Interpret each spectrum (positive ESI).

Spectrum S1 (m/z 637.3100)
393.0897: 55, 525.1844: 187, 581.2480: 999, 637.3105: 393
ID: Losses from the precursor: C4H8 to 581.2480. Formula candidates: C33H49O10S+, score 0.67. Top candidate: [M+H]+ of C33H48O10S. Under C33H49O10S+: peaks explained: 581.2480 C29H41O10S+, 525.1844 C25H33O10S+, 393.0897 C15H21O10S+. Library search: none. It comes off at 49.6 min.

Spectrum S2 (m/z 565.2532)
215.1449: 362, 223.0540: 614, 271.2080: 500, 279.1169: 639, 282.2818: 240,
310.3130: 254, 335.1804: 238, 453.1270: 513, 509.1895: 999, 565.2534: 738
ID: Ion formula probably C29H43O7P2+. It comes off at 50.0 min.
Peak formulas, by exact mass: m/z 215.1449 C15H19O+; m/z 223.0540 C11H12O3P+; m/z 271.2080 C19H27O+; m/z 279.1169 C15H20O3P+; m/z 335.1804 C19H28O3P+; m/z 453.1270 C21H27O7P2+ (loss of C8H16); m/z 509.1895 C25H35O7P2+ (loss of C4H8); m/z 565.2534 C29H43O7P2+ precursor

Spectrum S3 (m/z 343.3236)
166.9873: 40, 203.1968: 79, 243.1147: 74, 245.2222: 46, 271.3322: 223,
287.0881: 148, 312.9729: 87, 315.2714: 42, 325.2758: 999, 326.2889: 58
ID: Ion formula probably C21H43O3+. This scan alone may not settle the call. Much of the strong signal is not assigned to this ion. It comes off at 50.2 min.

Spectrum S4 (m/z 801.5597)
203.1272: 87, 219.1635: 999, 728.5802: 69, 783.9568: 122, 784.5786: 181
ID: Likely formula C48H69N3O6 ([M+NH4]+, ion C48H73N4O6+). This ion alone may not settle the call. It comes off at 49.9 min.
Peak formulas, by exact mass: m/z 219.1635 C14H21NO+•

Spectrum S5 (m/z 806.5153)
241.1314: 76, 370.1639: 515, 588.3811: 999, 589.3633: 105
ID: Likely formula C48H69N3O6 ([M+Na]+, ion C48H69N3NaO6+). This scan alone may not settle the call. It comes off at 49.7 min.
Candidates for C48H69N3O6 [M+Na]+, with the chance of each: 30% Irganox 3114, CC(C)(C)c1cc(Cn2c(=O)n(Cc3cc(C(C)(C)C)c(O)c(C(C)(C)C)c3)c(=O)n(Cc3cc(C(C)(C)C)c(O)c(C(C)(C)C)c3)c2=O)cc(C(C)(C)C)c1O; 70% other
Peak formulas, by exact mass: m/z 588.3811 C34H51N3NaO4+

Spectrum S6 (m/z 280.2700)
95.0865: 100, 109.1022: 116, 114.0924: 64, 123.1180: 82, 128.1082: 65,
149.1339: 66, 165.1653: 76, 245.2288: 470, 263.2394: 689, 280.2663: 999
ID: Formula: undetermined. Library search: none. It comes off at 49.7 min.

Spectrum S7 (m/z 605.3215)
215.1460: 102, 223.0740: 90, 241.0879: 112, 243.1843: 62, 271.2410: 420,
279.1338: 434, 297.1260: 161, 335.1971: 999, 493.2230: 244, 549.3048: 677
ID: Ion formula C33H51O6P2+; adduct and structure open. This scan alone may not settle the call. It comes off at 50.2 min.

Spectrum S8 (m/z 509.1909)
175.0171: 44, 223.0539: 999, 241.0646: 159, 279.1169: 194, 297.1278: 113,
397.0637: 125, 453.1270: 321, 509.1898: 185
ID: Likely metal adduct ion. It comes off at 50.1 min.

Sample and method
Organism or sample type: Mus musculus
MS platform: LTQ Orbitrap Velos
Preparation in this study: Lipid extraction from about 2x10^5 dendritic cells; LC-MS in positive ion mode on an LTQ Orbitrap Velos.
Time: 24 h
Material: dendritic cells
Treatment: mock inoculum
Method: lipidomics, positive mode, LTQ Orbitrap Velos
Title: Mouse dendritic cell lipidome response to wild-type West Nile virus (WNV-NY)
